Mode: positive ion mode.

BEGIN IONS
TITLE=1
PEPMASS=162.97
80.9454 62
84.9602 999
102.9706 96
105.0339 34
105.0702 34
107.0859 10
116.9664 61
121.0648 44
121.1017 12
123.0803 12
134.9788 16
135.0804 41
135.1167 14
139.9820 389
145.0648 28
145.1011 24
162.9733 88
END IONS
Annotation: Reads as inorganic or metal-containing ion. Confidence 0.80. RT 6.1 min.

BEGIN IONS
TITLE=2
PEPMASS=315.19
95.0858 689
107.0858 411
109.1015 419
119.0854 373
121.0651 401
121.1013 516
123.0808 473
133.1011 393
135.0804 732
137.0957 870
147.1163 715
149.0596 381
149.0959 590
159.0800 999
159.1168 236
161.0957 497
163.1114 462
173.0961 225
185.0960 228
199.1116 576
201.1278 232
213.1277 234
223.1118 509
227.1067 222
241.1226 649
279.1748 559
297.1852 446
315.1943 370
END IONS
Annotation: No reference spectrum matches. No confident formula. Fragments with one fitting formula: 159.1168 C12H15+, 147.1163 C11H15+, 133.1011 C10H13+, 123.0808 C8H11O+, 121.1013 C9H13+, 121.0651 C8H9O+, 119.0854 C9H11+, 109.1015 C8H13+, 107.0858 C8H11+, 95.0858 C7H11+. RT 6.1 min.

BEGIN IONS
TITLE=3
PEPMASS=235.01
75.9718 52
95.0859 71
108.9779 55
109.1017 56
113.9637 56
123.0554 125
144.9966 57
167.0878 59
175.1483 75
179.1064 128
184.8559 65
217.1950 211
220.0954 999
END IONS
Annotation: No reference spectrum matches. No confident formula. RT 6.1 min.

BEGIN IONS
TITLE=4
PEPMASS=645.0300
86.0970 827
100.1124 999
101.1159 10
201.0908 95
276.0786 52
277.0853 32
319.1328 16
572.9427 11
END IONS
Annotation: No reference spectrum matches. No confident formula. Fragments with one fitting formula: 100.1124 C6H14N+, 86.0970 C5H12N+. RT 6.2 min.

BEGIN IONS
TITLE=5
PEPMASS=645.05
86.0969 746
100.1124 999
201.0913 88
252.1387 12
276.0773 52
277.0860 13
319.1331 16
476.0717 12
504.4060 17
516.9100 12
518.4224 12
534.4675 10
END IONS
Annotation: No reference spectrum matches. No confident formula. Fragments with one fitting formula: 100.1124 C6H14N+, 86.0969 C5H12N+. RT 6.2 min.

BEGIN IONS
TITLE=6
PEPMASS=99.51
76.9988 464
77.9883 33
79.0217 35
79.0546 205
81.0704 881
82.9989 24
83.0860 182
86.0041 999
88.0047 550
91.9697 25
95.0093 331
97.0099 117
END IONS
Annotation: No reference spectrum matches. No confident formula. RT 6.2 min.

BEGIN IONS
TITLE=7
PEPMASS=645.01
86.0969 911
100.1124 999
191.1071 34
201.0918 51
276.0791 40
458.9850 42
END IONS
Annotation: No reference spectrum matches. No confident formula. Fragments with one fitting formula: 100.1124 C6H14N+, 86.0969 C5H12N+. RT 6.2 min.

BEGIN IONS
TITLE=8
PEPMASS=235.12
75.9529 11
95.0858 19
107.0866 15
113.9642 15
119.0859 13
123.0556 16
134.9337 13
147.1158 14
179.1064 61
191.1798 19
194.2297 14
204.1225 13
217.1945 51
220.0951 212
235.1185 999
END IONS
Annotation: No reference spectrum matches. No confident formula. Fragments with one fitting formula: 119.0859 C9H11+, 95.0858 C7H11+. RT 6.2 min.

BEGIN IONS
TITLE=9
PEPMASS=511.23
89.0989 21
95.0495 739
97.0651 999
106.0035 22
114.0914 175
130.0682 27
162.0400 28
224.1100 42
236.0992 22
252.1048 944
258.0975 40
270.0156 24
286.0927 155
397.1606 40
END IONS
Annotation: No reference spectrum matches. No confident formula. Fragments with one fitting formula: 97.0651 C6H9O+, 95.0495 C6H7O+. RT 6.2 min.

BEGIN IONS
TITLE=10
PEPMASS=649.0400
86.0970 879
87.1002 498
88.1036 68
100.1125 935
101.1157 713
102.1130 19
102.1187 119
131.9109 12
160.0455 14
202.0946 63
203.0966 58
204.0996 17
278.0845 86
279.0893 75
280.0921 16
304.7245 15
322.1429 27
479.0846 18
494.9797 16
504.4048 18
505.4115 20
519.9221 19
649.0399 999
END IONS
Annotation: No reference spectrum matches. No confident formula. Fragments with one fitting formula: 100.1125 C6H14N+, 86.0970 C5H12N+. RT 6.2 min.

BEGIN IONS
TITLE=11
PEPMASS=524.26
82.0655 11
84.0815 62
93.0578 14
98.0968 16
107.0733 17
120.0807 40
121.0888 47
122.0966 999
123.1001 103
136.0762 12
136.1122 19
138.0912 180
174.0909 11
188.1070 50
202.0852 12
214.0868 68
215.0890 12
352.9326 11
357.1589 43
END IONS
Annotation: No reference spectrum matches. No confident formula. Fragments with one fitting formula: 122.0966 C8H12N+, 84.0815 C5H10N+. RT 6.3 min.

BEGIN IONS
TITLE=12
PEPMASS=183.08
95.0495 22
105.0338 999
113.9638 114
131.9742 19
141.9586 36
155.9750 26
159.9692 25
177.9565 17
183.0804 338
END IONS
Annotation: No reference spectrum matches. No confident formula. RT 6.3 min.

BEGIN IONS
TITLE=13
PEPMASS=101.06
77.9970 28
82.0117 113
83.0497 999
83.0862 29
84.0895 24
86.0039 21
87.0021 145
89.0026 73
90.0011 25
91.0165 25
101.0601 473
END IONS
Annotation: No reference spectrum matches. No confident formula. Fragments with one fitting formula: 83.0497 C5H7O+. RT 6.3 min.

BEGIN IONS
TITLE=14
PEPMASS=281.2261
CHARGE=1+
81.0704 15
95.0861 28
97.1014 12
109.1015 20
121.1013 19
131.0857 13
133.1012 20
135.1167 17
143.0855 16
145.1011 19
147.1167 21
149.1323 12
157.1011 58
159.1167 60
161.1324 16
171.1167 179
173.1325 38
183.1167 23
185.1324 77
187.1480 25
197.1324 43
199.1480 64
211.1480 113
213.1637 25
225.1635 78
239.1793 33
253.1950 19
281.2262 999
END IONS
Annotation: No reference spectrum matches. No confident formula. Fragments with one fitting formula: 173.1325 C13H17+, 171.1167 C13H15+, 161.1324 C12H17+, 159.1167 C12H15+, 157.1011 C12H13+, 149.1323 C11H17+, 147.1167 C11H15+, 145.1011 C11H13+, 143.0855 C11H11+, 135.1167 C10H15+, 133.1012 C10H13+, 131.0857 C10H11+, 121.1013 C9H13+, 109.1015 C8H13+, 97.1014 C7H13+, 95.0861 C7H11+, 81.0704 C6H9+. RT 6.3 min.

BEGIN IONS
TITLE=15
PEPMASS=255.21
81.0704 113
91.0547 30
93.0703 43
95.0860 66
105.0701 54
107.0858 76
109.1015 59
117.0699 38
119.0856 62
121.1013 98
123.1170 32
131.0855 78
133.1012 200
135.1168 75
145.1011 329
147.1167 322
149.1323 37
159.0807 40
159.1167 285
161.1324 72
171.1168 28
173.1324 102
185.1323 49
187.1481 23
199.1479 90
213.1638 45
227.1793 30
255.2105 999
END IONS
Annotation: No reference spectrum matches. No confident formula. Fragments with one fitting formula: 173.1324 C13H17+, 171.1168 C13H15+, 161.1324 C12H17+, 159.1167 C12H15+, 149.1323 C11H17+, 147.1167 C11H15+, 145.1011 C11H13+, 135.1168 C10H15+, 133.1012 C10H13+, 131.0855 C10H11+, 123.1170 C9H15+, 121.1013 C9H13+, 119.0856 C9H11+, 117.0699 C9H9+, 109.1015 C8H13+, 107.0858 C8H11+, 105.0701 C8H9+, 95.0860 C7H11+, 93.0703 C7H9+, 91.0547 C7H7+, 81.0704 C6H9+. RT 6.3 min.

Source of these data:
MS platform: Q Exactive
Dose: 10 uM
Run type: standard
Method: Q Exactive
Material: mixture of 137 standard compounds
Dataset: 137 Standarts QE No Background
Repository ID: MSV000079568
